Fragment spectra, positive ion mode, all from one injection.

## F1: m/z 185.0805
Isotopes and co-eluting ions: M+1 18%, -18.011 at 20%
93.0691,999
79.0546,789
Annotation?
Likely formula C9H12O4 ([M+H]+, ion C9H13O4+). A better scan would help confirm this. RT = 4.7 min Collision energy 20.
Assigned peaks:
  m/z 79.0546 C6H7+ (loss of C3H6O4)
  m/z 93.0691 C7H9+ (loss of C2H4O4)

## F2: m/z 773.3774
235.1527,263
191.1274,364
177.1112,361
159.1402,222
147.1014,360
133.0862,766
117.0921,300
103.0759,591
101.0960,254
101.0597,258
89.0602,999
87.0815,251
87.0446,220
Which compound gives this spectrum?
Low-mass fragments fit 117.0921 C6H13O2+, 89.0602 C4H9O2+, 87.0815 C5H11O+, 87.0446 C4H7O2+. The spectrum may be mixed. RT = 4.7 min Collision energy 20.

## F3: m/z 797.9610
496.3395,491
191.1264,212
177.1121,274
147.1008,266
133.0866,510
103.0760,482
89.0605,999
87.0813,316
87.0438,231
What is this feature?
Low-mass fragments fit 89.0605 C4H9O2+, 87.0813 C5H11O+, 87.0438 C4H7O2+. The spectrum may be mixed. RT = 4.7 min Collision energy 20.

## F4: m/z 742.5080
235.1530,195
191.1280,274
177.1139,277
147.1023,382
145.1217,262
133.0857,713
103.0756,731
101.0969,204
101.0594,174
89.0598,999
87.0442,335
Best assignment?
Formula candidates: C40H72NO11+, score 0.25. Low-mass fragments fit 89.0598 C4H9O2+, 87.0442 C4H7O2+. The spectrum may be mixed. RT = 4.7 min Collision energy 20.

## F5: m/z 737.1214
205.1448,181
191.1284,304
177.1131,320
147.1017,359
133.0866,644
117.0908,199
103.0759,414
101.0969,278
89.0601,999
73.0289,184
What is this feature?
Formula candidates: C31H29O21+, score 0.48. Low-mass fragments fit 89.0601 C4H9O2+, 73.0289 C3H5O2+. The spectrum may be mixed. RT = 4.8 min Collision energy 20.

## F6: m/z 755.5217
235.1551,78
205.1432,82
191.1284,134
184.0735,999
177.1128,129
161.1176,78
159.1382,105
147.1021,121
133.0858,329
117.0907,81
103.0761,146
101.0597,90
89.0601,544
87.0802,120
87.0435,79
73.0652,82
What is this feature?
Formula candidates: C42H76O9P+, score 0.31. Low-mass fragments fit 89.0601 C4H9O2+, 87.0435 C4H7O2+. The spectrum may be mixed. RT = 4.8 min Collision energy 20.

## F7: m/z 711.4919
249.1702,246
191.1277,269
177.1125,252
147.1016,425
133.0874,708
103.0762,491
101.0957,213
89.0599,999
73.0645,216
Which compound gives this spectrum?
Formula candidates: C36H71O13+, score 0.11. Low-mass fragments fit 103.0762 C5H11O2+, 89.0599 C4H9O2+. The spectrum may be mixed. RT = 4.8 min Collision energy 20.

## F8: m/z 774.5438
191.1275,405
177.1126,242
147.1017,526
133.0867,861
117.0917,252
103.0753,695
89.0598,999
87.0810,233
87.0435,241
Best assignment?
Low-mass fragments fit 89.0598 C4H9O2+, 87.0435 C4H7O2+. The spectrum may be mixed. RT = 4.8 min Collision energy 20.

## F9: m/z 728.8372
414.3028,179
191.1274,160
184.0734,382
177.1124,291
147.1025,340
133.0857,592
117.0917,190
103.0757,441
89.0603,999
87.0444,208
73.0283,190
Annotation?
Low-mass fragments fit 89.0603 C4H9O2+, 87.0444 C4H7O2+, 73.0283 C3H5O2+. The spectrum may be mixed. RT = 4.8 min Collision energy 20.

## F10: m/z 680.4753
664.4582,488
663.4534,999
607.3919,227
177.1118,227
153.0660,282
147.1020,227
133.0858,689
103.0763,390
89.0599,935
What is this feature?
Mass differences fit NH3 to 663.4534. Low-mass fragments fit 103.0763 C5H11O2+, 89.0599 C4H9O2+. The spectrum may be mixed. RT = 4.9 min Collision energy 20.

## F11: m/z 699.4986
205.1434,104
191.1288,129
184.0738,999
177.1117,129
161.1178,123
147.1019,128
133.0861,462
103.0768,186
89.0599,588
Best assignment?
Formula candidates: C39H72O8P+, score 0.30. Low-mass fragments fit 103.0768 C5H11O2+, 89.0599 C4H9O2+. The spectrum may be mixed. RT = 4.9 min Collision energy 20.

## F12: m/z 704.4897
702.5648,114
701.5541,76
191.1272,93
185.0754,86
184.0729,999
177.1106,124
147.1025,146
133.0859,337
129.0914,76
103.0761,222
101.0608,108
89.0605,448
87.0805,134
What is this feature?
Low-mass fragments fit 101.0608 C5H9O2+, 89.0605 C4H9O2+. The spectrum may be mixed. RT = 4.9 min Collision energy 20.

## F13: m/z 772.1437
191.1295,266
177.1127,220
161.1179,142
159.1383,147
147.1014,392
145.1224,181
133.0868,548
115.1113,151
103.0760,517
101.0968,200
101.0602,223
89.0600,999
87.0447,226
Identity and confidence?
Low-mass fragments fit 89.0600 C4H9O2+, 87.0447 C4H7O2+. The spectrum may be mixed. RT = 4.9 min Collision energy 20.

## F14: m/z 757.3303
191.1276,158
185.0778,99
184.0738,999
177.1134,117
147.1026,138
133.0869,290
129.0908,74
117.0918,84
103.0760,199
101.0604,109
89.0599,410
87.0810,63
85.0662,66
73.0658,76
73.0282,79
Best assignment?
Formula candidates: C36H53O17+, score 0.34. Low-mass fragments fit 147.1026 C7H15O3+, 133.0869 C6H13O3+, 89.0599 C4H9O2+, 85.0662 C5H9O+, 73.0658 C4H9O+, 73.0282 C3H5O2+. The spectrum may be mixed. RT = 4.9 min Collision energy 20.

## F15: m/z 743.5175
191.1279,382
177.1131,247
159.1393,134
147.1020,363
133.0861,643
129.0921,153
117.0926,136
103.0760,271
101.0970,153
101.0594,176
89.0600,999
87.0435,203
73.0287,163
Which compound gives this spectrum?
Formula candidates: C37H75O14+, score 0.09. Low-mass fragments fit 159.1393 C9H19O2+, 129.0921 C7H13O2+, 101.0970 C6H13O+, 89.0600 C4H9O2+, 87.0435 C4H7O2+, 73.0287 C3H5O2+. The spectrum may be mixed. RT = 4.9 min Collision energy 20.

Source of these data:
Sample origin: Homo sapiens
Mass spectrometer: Bruker Impact II QqTOF
Preparation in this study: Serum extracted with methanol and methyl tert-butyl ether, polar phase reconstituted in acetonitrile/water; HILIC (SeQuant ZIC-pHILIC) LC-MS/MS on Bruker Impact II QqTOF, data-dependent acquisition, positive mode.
Clinical group: decompensated NAFLD-related cirrhosis
Material: serum
Method: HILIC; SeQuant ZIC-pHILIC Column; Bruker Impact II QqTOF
Sample metadata: chromatography: HILIC; SeQuant ZIC-pHILIC Column
Project: Cirrhosis-related metabolomics study
Repository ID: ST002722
